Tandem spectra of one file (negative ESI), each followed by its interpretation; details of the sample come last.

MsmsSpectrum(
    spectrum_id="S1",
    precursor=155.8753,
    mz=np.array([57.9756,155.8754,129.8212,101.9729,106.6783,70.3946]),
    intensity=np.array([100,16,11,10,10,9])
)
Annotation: Likely inorganic or metal-containing ion. A better scan would help confirm this. Estimated probability 0.78. Elutes at 17.6 min. Energy setting: 53.

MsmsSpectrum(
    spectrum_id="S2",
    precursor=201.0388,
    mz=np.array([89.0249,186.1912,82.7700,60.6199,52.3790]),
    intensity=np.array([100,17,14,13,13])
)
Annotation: Tentative composition C7H6N4NaO2-. Another ion of the same compound would help confirm this. Estimated probability 0.74. Elutes at 17.6 min. Energy setting: 53.

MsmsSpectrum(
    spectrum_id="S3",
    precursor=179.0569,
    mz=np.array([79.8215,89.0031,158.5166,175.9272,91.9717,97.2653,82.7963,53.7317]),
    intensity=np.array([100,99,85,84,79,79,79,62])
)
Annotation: Tentative composition C7H7N4O2-. A better scan would help confirm this. Some main peaks are unassigned, so the spectrum may be mixed. Elutes at 17.6 min. Energy setting: 53.

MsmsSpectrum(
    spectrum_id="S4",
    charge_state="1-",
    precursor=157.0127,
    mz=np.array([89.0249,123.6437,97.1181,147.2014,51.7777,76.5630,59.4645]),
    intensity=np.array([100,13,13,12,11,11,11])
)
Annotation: Tentative composition C5H2N4NaO-. Another ion of the same compound would help confirm this. Some main peaks are unassigned, so the spectrum may be mixed. Elutes at 17.6 min. Energy setting: 53.

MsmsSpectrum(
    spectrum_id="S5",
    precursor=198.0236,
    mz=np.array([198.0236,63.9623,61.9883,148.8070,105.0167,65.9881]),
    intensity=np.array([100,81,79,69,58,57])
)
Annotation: Likely inorganic or metal-containing ion. Estimated probability 0.65. Elutes at 17.6 min. Energy setting: 53.

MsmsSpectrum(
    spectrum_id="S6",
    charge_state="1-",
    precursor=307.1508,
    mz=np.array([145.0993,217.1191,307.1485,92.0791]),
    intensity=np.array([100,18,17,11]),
    label=["C6H13N2O2-","","",""]
)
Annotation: Likely formula C12H24N2O7 ([M-H]-, ion C12H23N2O7-). Estimated probability 0.78. Elutes at 17.7 min. Energy setting: 53.
Possible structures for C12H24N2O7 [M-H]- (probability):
fructosyl-lysine, NC(CCCCNCC(=O)C(O)C(O)C(O)CO)C(=O)O: 48%
NCCCCC(NC1OC(CO)C(O)C(O)C1O)C(=O)O: 8%
NCCCCC(NCC1(O)OCC(O)C(O)C1O)C(=O)O: 7%
e-Fructoselysine, NC(CCCCNCC1(O)OC(CO)C(O)C1O)C(=O)O: 5%
not listed: 32%

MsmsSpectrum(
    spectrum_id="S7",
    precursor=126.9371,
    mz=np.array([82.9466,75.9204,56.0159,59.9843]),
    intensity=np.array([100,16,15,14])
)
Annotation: Likely inorganic or metal-containing ion. Estimated probability 0.65. Elutes at 17.7 min. Energy setting: 53.

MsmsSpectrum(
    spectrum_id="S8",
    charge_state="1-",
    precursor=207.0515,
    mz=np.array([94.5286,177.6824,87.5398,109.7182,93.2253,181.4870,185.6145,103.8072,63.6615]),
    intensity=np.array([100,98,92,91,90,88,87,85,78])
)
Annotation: Tentative composition C7H11O7-. A better scan would help confirm this. Some main peaks are unassigned, so the spectrum may be mixed. Elutes at 17.8 min. Energy setting: 53.

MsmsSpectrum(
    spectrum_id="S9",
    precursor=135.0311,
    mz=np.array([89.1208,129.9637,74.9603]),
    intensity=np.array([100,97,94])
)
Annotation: The ion is C5H3N4O-. The spectrum may be mixed. Elutes at 17.8 min. Energy setting: 53.

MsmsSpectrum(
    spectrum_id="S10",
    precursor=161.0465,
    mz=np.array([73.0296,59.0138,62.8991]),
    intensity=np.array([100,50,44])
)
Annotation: Tentative composition C7H5N4O-. Another ion of the same compound would help confirm this. The spectrum may be mixed. Elutes at 17.9 min. Energy setting: 53.

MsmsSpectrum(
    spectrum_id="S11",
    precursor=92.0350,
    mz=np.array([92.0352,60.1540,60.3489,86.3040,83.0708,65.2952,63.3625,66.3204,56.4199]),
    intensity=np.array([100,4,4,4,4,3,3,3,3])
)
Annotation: Tentative composition C2H6NO3-. A better scan would help confirm this. Elutes at 17.9 min. Energy setting: 53.

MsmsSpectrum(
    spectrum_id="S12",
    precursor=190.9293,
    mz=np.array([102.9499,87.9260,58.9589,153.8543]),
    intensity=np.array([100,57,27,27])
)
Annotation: Likely inorganic or metal-containing ion. Estimated probability 0.65. Elutes at 17.9 min. Energy setting: 53.

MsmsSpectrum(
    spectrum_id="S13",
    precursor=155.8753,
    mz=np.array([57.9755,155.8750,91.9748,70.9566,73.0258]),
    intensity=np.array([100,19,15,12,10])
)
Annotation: Likely inorganic or metal-containing ion. Estimated probability 0.65. Elutes at 18.0 min. Energy setting: 53.

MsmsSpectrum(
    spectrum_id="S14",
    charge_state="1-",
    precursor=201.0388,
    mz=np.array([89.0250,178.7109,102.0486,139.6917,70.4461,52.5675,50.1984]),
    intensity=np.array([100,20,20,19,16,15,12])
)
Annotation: Tentative composition C7H6N4NaO2-. Another ion of the same compound would help confirm this. Some main peaks are unassigned, so the spectrum may be mixed. Elutes at 18.0 min. Energy setting: 53.

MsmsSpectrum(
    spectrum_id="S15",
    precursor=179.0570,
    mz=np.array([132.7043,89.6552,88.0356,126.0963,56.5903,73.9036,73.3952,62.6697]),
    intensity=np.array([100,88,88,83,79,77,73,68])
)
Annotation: Tentative composition C7H7N4O2-. A better scan would help confirm this. Some main peaks are unassigned, so the spectrum may be mixed. The spectrum may be mixed. Elutes at 18.0 min. Energy setting: 53.

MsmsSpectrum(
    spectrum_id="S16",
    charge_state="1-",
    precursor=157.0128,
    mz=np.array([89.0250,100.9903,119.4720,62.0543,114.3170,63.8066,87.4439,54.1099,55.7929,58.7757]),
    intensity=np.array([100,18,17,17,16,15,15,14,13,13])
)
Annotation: Tentative composition C5H2N4NaO-. Another ion of the same compound would help confirm this. Some main peaks are unassigned, so the spectrum may be mixed. Elutes at 18.0 min. Energy setting: 53.

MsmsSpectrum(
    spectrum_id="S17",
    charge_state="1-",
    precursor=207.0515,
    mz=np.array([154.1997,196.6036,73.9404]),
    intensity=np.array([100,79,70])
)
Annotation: Tentative composition C7H11O7-. A better scan would help confirm this. Some main peaks are unassigned, so the spectrum may be mixed. Elutes at 18.2 min. Energy setting: 53.

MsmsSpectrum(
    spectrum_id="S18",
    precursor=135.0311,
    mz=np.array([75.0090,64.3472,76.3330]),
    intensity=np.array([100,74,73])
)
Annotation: Tentative composition C5H3N4O-. A better scan would help confirm this. The spectrum may be mixed. Elutes at 18.2 min. Energy setting: 53.

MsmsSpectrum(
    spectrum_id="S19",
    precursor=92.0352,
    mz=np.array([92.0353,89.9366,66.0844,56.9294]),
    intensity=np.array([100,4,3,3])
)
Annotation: Tentative composition C2H6NO3-. Elutes at 18.2 min. Energy setting: 53.

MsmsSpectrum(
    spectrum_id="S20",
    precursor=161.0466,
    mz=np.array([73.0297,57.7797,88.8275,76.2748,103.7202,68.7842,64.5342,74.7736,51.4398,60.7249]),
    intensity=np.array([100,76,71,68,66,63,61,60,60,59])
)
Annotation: Tentative composition C7H5N4O-. Another ion of the same compound would help confirm this. Some main peaks are unassigned, so the spectrum may be mixed. The spectrum may be mixed. Elutes at 18.2 min. Energy setting: 53.

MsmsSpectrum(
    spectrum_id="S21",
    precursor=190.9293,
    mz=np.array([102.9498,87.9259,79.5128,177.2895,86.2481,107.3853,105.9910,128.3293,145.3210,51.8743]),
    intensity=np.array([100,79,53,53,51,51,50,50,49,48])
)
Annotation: Likely inorganic or metal-containing ion. A better scan would help confirm this. Estimated probability 0.78. Elutes at 18.3 min. Energy setting: 53.

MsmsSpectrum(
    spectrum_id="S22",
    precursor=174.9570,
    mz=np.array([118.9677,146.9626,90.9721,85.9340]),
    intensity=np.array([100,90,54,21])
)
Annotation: Likely inorganic or metal-containing ion. A better scan would help confirm this. Estimated probability 0.78. Elutes at 18.3 min. Energy setting: 53.

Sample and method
Species: Rattus norvegicus
Mass spectrometer: Thermo Q Exactive Orbitrap
Sample metadata: treatment: vehicle (saline); health: control (group housed); material: serum; time: 3 weeks treatment; chromatography: HILIC; SeQuant ZIC-HILIC (150 x 2.1mm,5um); group: Control
Title: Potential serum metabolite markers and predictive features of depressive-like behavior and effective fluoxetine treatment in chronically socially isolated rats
